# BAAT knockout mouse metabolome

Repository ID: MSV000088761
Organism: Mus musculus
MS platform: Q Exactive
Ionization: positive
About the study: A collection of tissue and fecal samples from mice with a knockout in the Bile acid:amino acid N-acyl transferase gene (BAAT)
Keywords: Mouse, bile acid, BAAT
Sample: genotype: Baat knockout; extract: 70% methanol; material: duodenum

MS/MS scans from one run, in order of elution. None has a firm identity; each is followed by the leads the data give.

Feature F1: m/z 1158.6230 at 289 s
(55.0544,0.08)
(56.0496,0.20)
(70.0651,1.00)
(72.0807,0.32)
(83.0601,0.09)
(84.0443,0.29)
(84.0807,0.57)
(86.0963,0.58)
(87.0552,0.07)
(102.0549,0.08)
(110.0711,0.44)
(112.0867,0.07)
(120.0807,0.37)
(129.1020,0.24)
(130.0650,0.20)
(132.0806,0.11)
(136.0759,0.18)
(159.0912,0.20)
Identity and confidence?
Fragments with one fitting formula: 159.0912 C10H11N2+, 136.0759 C8H10NO+, 132.0806 C9H10N+, 130.0650 C9H8N+, 129.1020 C6H13N2O+, 120.0807 C8H10N+, 112.0867 C5H10N3+, 110.0711 C5H8N3+, 102.0549 C4H8NO2+, 87.0552 C3H7N2O+, 86.0963 C5H12N+, 84.0807 C5H10N+, 84.0443 C4H6NO+, 83.0601 C4H7N2+, 72.0807 C4H10N+, 70.0651 C4H8N+, 56.0496 C3H6N+, 55.0544 C4H7+. Commonly read as 159.0912 (tryptophan immonium), 136.0759 (tyrosine immonium), 130.0650 (indole methylene), though other structures fit.

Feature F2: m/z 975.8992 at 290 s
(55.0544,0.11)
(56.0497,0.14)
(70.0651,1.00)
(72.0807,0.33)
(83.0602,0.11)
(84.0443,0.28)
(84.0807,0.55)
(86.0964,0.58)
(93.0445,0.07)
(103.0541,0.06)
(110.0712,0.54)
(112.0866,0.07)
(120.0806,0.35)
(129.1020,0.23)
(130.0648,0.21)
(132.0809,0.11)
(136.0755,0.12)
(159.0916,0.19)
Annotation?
Fragments with one fitting formula: 159.0916 C10H11N2+, 136.0755 C8H10NO+, 132.0809 C9H10N+, 130.0648 C9H8N+, 129.1020 C6H13N2O+, 120.0806 C8H10N+, 112.0866 C5H10N3+, 110.0712 C5H8N3+, 103.0541 C8H7+, 93.0445 C5H5N2+, 86.0964 C5H12N+, 84.0807 C5H10N+, 84.0443 C4H6NO+, 83.0602 C4H7N2+, 72.0807 C4H10N+, 70.0651 C4H8N+, 56.0497 C3H6N+, 55.0544 C4H7+. Commonly read as 159.0916 (tryptophan immonium), 130.0648 (indole methylene), 120.0806 (phenylalanine immonium), though other structures fit.

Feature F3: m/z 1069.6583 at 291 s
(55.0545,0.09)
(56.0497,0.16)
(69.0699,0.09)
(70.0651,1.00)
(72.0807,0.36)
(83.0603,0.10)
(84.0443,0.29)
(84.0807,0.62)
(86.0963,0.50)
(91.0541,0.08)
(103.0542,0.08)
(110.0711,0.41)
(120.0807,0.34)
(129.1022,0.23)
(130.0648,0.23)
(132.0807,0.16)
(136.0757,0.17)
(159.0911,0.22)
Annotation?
Fragments with one fitting formula: 159.0911 C10H11N2+, 136.0757 C8H10NO+, 132.0807 C9H10N+, 130.0648 C9H8N+, 129.1022 C6H13N2O+, 120.0807 C8H10N+, 110.0711 C5H8N3+, 103.0542 C8H7+, 91.0541 C7H7+, 86.0963 C5H12N+, 84.0807 C5H10N+, 84.0443 C4H6NO+, 83.0603 C4H7N2+, 72.0807 C4H10N+, 70.0651 C4H8N+, 69.0699 C5H9+, 56.0497 C3H6N+, 55.0545 C4H7+. Commonly read as 159.0911 (tryptophan immonium), 136.0757 (tyrosine immonium), 130.0648 (indole methylene), though other structures fit.

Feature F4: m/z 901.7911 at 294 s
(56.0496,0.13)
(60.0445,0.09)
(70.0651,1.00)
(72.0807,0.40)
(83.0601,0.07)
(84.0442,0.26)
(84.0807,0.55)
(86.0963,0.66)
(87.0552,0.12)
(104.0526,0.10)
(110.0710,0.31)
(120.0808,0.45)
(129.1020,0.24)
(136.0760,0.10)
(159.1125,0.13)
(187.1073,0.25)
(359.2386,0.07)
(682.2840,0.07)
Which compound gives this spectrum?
Fragments with one fitting formula: 159.1125 C7H15N2O2+, 136.0760 C8H10NO+, 129.1020 C6H13N2O+, 120.0808 C8H10N+, 110.0710 C5H8N3+, 87.0552 C3H7N2O+, 86.0963 C5H12N+, 84.0807 C5H10N+, 84.0442 C4H6NO+, 83.0601 C4H7N2+, 72.0807 C4H10N+, 70.0651 C4H8N+, 60.0445 C2H6NO+, 56.0496 C3H6N+. Commonly read as 120.0808 (phenylalanine immonium), 110.0710 (histidine immonium), 86.0963 (leucine or isoleucine immonium), though other structures fit.

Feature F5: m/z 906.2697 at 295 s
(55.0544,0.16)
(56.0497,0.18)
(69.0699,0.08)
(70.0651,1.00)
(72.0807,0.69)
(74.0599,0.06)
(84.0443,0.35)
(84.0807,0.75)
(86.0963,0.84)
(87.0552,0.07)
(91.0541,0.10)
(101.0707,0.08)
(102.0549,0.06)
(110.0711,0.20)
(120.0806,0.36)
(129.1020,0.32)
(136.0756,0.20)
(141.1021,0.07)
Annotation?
Fragments with one fitting formula: 141.1021 C7H13N2O+, 136.0756 C8H10NO+, 129.1020 C6H13N2O+, 120.0806 C8H10N+, 110.0711 C5H8N3+, 102.0549 C4H8NO2+, 101.0707 C4H9N2O+, 91.0541 C7H7+, 87.0552 C3H7N2O+, 86.0963 C5H12N+, 84.0807 C5H10N+, 84.0443 C4H6NO+, 74.0599 C3H8NO+, 72.0807 C4H10N+, 70.0651 C4H8N+, 69.0699 C5H9+, 56.0497 C3H6N+, 55.0544 C4H7+. Commonly read as 136.0756 (tyrosine immonium), 120.0806 (phenylalanine immonium), 110.0711 (histidine immonium), though other structures fit.

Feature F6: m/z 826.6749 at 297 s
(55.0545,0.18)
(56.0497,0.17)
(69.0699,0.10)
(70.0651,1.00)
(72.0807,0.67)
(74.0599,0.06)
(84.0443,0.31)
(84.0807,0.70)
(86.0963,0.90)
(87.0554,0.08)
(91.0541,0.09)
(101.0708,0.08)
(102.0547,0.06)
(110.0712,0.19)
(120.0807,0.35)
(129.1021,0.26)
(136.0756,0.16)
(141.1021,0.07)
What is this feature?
Fragments with one fitting formula: 141.1021 C7H13N2O+, 136.0756 C8H10NO+, 129.1021 C6H13N2O+, 120.0807 C8H10N+, 110.0712 C5H8N3+, 102.0547 C4H8NO2+, 101.0708 C4H9N2O+, 91.0541 C7H7+, 87.0554 C3H7N2O+, 86.0963 C5H12N+, 84.0807 C5H10N+, 84.0443 C4H6NO+, 74.0599 C3H8NO+, 72.0807 C4H10N+, 70.0651 C4H8N+, 69.0699 C5H9+, 56.0497 C3H6N+, 55.0545 C4H7+. Commonly read as 136.0756 (tyrosine immonium), 120.0807 (phenylalanine immonium), 110.0712 (histidine immonium), though other structures fit.

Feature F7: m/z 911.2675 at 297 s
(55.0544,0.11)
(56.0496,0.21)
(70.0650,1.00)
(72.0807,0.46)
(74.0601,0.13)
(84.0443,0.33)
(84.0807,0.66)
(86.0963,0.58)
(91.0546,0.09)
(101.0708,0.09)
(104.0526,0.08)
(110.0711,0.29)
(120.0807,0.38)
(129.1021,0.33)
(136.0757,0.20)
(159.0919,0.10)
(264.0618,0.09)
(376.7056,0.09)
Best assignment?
Fragments with one fitting formula: 159.0919 C10H11N2+, 136.0757 C8H10NO+, 129.1021 C6H13N2O+, 120.0807 C8H10N+, 110.0711 C5H8N3+, 101.0708 C4H9N2O+, 91.0546 C7H7+, 86.0963 C5H12N+, 84.0807 C5H10N+, 84.0443 C4H6NO+, 74.0601 C3H8NO+, 72.0807 C4H10N+, 70.0650 C4H8N+, 56.0496 C3H6N+, 55.0544 C4H7+. Commonly read as 136.0757 (tyrosine immonium), 120.0807 (phenylalanine immonium), 110.0711 (histidine immonium), though other structures fit.

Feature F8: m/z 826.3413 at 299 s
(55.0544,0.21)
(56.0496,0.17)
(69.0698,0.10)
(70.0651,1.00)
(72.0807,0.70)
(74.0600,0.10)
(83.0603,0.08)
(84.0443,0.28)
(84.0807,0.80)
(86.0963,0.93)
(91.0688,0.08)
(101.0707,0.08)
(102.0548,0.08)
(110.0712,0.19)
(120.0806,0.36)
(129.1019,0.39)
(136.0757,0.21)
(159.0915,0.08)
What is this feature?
Fragments with one fitting formula: 159.0915 C10H11N2+, 136.0757 C8H10NO+, 129.1019 C6H13N2O+, 120.0806 C8H10N+, 110.0712 C5H8N3+, 102.0548 C4H8NO2+, 101.0707 C4H9N2O+, 86.0963 C5H12N+, 84.0807 C5H10N+, 84.0443 C4H6NO+, 83.0603 C4H7N2+, 74.0600 C3H8NO+, 72.0807 C4H10N+, 70.0651 C4H8N+, 69.0698 C5H9+, 56.0496 C3H6N+, 55.0544 C4H7+. Commonly read as 136.0757 (tyrosine immonium), 120.0806 (phenylalanine immonium), 110.0712 (histidine immonium), though other structures fit.

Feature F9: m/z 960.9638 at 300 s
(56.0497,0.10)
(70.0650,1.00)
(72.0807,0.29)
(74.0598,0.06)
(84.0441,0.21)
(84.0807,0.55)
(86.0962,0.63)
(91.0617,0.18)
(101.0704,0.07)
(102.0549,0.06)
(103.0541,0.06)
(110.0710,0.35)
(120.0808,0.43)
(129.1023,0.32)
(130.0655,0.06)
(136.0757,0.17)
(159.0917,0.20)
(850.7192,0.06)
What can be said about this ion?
Fragments with one fitting formula: 159.0917 C10H11N2+, 136.0757 C8H10NO+, 130.0655 C9H8N+, 129.1023 C6H13N2O+, 120.0808 C8H10N+, 110.0710 C5H8N3+, 103.0541 C8H7+, 102.0549 C4H8NO2+, 101.0704 C4H9N2O+, 86.0962 C5H12N+, 84.0807 C5H10N+, 84.0441 C4H6NO+, 74.0598 C3H8NO+, 72.0807 C4H10N+, 70.0650 C4H8N+, 56.0497 C3H6N+. Commonly read as 159.0917 (tryptophan immonium), 136.0757 (tyrosine immonium), 120.0808 (phenylalanine immonium), though other structures fit.

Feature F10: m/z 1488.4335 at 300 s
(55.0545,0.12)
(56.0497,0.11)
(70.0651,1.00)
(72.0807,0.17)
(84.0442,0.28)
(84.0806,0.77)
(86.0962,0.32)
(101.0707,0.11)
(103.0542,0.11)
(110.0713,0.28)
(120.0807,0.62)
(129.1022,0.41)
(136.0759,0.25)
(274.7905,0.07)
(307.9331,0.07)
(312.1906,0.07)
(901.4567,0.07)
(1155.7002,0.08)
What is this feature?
Fragments with one fitting formula: 136.0759 C8H10NO+, 129.1022 C6H13N2O+, 120.0807 C8H10N+, 110.0713 C5H8N3+, 103.0542 C8H7+, 101.0707 C4H9N2O+, 86.0962 C5H12N+, 84.0806 C5H10N+, 84.0442 C4H6NO+, 72.0807 C4H10N+, 70.0651 C4H8N+, 56.0497 C3H6N+, 55.0545 C4H7+. Commonly read as 136.0759 (tyrosine immonium), 120.0807 (phenylalanine immonium), 110.0713 (histidine immonium), though other structures fit.

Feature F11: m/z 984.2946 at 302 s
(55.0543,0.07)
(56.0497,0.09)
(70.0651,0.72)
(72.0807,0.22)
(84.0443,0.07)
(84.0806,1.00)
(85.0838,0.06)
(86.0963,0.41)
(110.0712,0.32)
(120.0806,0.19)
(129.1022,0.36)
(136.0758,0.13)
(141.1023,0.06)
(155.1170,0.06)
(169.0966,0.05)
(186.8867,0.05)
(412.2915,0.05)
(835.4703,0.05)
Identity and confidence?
Fragments with one fitting formula: 141.1023 C7H13N2O+, 136.0758 C8H10NO+, 129.1022 C6H13N2O+, 120.0806 C8H10N+, 110.0712 C5H8N3+, 86.0963 C5H12N+, 84.0806 C5H10N+, 84.0443 C4H6NO+, 72.0807 C4H10N+, 70.0651 C4H8N+, 56.0497 C3H6N+, 55.0543 C4H7+. Commonly read as 120.0806 (phenylalanine immonium), 110.0712 (histidine immonium), 86.0963 (leucine or isoleucine immonium), though other structures fit.

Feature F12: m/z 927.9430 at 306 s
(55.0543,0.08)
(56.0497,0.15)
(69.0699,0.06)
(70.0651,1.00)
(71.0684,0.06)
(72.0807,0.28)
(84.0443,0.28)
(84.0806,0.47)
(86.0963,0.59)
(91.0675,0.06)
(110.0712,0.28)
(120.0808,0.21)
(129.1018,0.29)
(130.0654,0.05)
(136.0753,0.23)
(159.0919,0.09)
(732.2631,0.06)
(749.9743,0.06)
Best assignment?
Fragments with one fitting formula: 159.0919 C10H11N2+, 136.0753 C8H10NO+, 130.0654 C9H8N+, 120.0808 C8H10N+, 110.0712 C5H8N3+, 86.0963 C5H12N+, 84.0806 C5H10N+, 84.0443 C4H6NO+, 72.0807 C4H10N+, 70.0651 C4H8N+, 69.0699 C5H9+, 56.0497 C3H6N+, 55.0543 C4H7+. Commonly read as 136.0753 (tyrosine immonium), 120.0808 (phenylalanine immonium), 110.0712 (histidine immonium), though other structures fit.

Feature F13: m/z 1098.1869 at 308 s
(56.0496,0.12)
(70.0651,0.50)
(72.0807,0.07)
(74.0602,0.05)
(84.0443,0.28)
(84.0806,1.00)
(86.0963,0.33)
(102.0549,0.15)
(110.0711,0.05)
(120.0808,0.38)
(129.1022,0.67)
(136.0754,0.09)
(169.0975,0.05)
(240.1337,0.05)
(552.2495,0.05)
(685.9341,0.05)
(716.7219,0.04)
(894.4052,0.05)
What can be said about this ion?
Fragments with one fitting formula: 136.0754 C8H10NO+, 129.1022 C6H13N2O+, 120.0808 C8H10N+, 110.0711 C5H8N3+, 102.0549 C4H8NO2+, 86.0963 C5H12N+, 84.0806 C5H10N+, 84.0443 C4H6NO+, 74.0602 C3H8NO+, 72.0807 C4H10N+, 70.0651 C4H8N+, 56.0496 C3H6N+. Commonly read as 120.0808 (phenylalanine immonium), 86.0963 (leucine or isoleucine immonium), 84.0806 (lysine or pipecolate immonium), though other structures fit.

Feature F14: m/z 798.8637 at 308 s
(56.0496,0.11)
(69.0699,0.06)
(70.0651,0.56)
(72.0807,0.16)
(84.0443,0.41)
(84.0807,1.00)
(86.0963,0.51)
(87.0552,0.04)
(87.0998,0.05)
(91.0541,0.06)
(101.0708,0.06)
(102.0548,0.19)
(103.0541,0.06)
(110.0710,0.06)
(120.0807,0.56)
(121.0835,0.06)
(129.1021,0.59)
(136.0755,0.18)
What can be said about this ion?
Fragments with one fitting formula: 136.0755 C8H10NO+, 129.1021 C6H13N2O+, 120.0807 C8H10N+, 110.0710 C5H8N3+, 103.0541 C8H7+, 102.0548 C4H8NO2+, 101.0708 C4H9N2O+, 91.0541 C7H7+, 86.0963 C5H12N+, 84.0807 C5H10N+, 84.0443 C4H6NO+, 72.0807 C4H10N+, 70.0651 C4H8N+, 69.0699 C5H9+, 56.0496 C3H6N+. Commonly read as 136.0755 (tyrosine immonium), 120.0807 (phenylalanine immonium), 86.0963 (leucine or isoleucine immonium), though other structures fit.

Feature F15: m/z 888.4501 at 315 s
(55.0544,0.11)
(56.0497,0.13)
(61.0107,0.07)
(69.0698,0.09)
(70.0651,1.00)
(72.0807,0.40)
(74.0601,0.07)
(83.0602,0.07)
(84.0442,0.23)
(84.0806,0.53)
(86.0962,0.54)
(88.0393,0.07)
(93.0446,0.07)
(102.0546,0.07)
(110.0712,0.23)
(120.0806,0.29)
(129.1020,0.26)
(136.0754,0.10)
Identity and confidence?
Fragments with one fitting formula: 136.0754 C8H10NO+, 129.1020 C6H13N2O+, 120.0806 C8H10N+, 110.0712 C5H8N3+, 102.0546 C4H8NO2+, 93.0446 C5H5N2+, 88.0393 C3H6NO2+, 86.0962 C5H12N+, 84.0806 C5H10N+, 84.0442 C4H6NO+, 83.0602 C4H7N2+, 74.0601 C3H8NO+, 72.0807 C4H10N+, 70.0651 C4H8N+, 69.0698 C5H9+, 56.0497 C3H6N+, 55.0544 C4H7+. Commonly read as 120.0806 (phenylalanine immonium), 110.0712 (histidine immonium), 86.0962 (leucine or isoleucine immonium), though other structures fit.

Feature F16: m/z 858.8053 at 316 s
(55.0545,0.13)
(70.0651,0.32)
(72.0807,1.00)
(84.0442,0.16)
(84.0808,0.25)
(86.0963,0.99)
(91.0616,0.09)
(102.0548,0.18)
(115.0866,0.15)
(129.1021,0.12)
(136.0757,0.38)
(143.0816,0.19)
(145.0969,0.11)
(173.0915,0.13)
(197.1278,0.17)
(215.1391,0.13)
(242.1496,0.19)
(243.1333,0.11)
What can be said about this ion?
Fragments with one fitting formula: 173.0915 C7H13N2O3+, 145.0969 C6H13N2O2+, 143.0816 C6H11N2O2+, 136.0757 C8H10NO+, 129.1021 C6H13N2O+, 115.0866 C5H11N2O+, 102.0548 C4H8NO2+, 86.0963 C5H12N+, 84.0808 C5H10N+, 84.0442 C4H6NO+, 72.0807 C4H10N+, 70.0651 C4H8N+, 55.0545 C4H7+. Commonly read as 136.0757 (tyrosine immonium), 86.0963 (leucine or isoleucine immonium), 84.0808 (lysine or pipecolate immonium), though other structures fit.

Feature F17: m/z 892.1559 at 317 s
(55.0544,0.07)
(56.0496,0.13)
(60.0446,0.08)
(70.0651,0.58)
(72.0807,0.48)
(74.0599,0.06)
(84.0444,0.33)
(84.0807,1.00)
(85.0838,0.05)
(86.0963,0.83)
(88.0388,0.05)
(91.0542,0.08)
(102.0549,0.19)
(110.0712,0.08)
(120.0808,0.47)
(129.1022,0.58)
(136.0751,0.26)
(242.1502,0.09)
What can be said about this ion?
Fragments with one fitting formula: 129.1022 C6H13N2O+, 120.0808 C8H10N+, 110.0712 C5H8N3+, 102.0549 C4H8NO2+, 91.0542 C7H7+, 88.0388 C3H6NO2+, 86.0963 C5H12N+, 84.0807 C5H10N+, 84.0444 C4H6NO+, 74.0599 C3H8NO+, 72.0807 C4H10N+, 70.0651 C4H8N+, 60.0446 C2H6NO+, 56.0496 C3H6N+, 55.0544 C4H7+. Commonly read as 120.0808 (phenylalanine immonium), 86.0963 (leucine or isoleucine immonium), 84.0807 (lysine or pipecolate immonium), though other structures fit.

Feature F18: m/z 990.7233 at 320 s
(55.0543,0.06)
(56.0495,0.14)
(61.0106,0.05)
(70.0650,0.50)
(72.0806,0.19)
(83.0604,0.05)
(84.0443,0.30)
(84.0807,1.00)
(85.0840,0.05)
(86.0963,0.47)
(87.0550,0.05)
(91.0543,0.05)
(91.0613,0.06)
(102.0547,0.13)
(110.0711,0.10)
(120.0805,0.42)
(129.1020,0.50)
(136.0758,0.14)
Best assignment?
Fragments with one fitting formula: 136.0758 C8H10NO+, 129.1020 C6H13N2O+, 120.0805 C8H10N+, 110.0711 C5H8N3+, 102.0547 C4H8NO2+, 91.0543 C7H7+, 87.0550 C3H7N2O+, 86.0963 C5H12N+, 84.0807 C5H10N+, 84.0443 C4H6NO+, 83.0604 C4H7N2+, 72.0806 C4H10N+, 70.0650 C4H8N+, 56.0495 C3H6N+, 55.0543 C4H7+. Commonly read as 120.0805 (phenylalanine immonium), 86.0963 (leucine or isoleucine immonium), 84.0807 (lysine or pipecolate immonium), though other structures fit.

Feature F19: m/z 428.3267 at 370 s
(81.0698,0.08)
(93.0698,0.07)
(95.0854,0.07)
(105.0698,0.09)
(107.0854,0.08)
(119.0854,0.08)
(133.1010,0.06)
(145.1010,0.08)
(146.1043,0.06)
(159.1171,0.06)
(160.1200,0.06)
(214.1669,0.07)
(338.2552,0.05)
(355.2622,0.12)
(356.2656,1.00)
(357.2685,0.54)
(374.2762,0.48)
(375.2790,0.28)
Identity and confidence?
Fragments with one fitting formula: 159.1171 C12H15+, 145.1010 C11H13+, 133.1010 C10H13+, 119.0854 C9H11+, 107.0854 C8H11+, 105.0698 C8H9+, 95.0854 C7H11+, 93.0698 C7H9+, 81.0698 C6H9+.

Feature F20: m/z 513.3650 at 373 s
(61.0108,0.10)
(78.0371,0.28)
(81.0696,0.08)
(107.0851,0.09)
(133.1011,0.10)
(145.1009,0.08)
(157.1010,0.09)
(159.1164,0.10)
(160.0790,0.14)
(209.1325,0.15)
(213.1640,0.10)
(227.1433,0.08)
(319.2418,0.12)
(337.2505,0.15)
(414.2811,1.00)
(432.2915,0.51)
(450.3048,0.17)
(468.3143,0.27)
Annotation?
Fragments with one fitting formula: 159.1164 C12H15+, 157.1010 C12H13+, 145.1009 C11H13+, 133.1011 C10H13+, 107.0851 C8H11+, 81.0696 C6H9+.

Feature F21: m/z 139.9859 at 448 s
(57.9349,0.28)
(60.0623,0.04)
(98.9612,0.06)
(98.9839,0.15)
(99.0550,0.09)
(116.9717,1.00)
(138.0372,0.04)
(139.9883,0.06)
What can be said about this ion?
Likely inorganic or metal-containing ion. Confidence 0.80.

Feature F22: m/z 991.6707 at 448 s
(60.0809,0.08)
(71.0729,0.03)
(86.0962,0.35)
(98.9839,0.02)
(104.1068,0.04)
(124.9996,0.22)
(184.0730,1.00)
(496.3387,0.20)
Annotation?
Best ion formula, uncertain: C48H101N2O14P2+. Confidence 0.73.
Peak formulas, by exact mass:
  496.3387: C24H51NO7P+
  184.0730: C5H15NO4P+
  124.9996: C2H6O4P+
  86.0962: C5H12N+
  60.0809: C3H10N+

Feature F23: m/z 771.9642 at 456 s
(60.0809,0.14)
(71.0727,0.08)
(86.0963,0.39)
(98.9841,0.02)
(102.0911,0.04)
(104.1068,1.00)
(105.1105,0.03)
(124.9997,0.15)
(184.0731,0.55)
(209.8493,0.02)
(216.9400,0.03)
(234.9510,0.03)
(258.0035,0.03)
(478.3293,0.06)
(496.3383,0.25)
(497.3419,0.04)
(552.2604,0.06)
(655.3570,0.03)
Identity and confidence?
Fragments with one fitting formula: 104.1068 C5H14NO+, 86.0963 C5H12N+, 60.0809 C3H10N+. Commonly read as 104.1068 (choline), though other structures fit.

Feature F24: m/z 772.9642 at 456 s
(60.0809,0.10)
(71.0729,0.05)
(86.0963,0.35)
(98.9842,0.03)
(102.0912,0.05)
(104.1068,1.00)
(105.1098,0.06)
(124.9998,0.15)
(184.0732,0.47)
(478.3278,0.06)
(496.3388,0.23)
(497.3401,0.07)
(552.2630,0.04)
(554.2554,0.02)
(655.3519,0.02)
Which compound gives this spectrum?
Fragments with one fitting formula: 104.1068 C5H14NO+, 86.0963 C5H12N+, 60.0809 C3H10N+. Commonly read as 104.1068 (choline), though other structures fit.

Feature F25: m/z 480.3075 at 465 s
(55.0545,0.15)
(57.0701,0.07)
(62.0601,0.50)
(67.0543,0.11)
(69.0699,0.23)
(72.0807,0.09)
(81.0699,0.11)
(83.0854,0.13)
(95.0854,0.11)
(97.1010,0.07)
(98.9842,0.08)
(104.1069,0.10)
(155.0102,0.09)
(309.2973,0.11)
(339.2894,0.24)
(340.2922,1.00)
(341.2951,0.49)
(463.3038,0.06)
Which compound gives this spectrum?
Composition C23H47NO7P+; not identified further. Likely class: Glycerophospholipids. Confidence 0.99.
Peak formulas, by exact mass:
  339.2894: C21H39O3+
  155.0102: C3H8O5P+
  104.1069: C5H14NO+
  98.9842: H4O4P+
  97.1010: C7H13+
  95.0854: C7H11+
  83.0854: C6H11+
  81.0699: C6H9+
  72.0807: C4H10N+
  69.0699: C5H9+
  67.0543: C5H7+
  62.0601: C2H8NO+
  57.0701: C4H9+
  55.0545: C4H7+

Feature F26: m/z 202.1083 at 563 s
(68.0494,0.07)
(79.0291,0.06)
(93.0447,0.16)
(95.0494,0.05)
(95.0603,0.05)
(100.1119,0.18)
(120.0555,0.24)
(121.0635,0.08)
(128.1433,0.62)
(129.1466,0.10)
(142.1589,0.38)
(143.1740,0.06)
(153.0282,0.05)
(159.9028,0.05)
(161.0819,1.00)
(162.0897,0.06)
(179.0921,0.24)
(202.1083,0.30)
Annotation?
Composition C10H12N5+; not identified further.
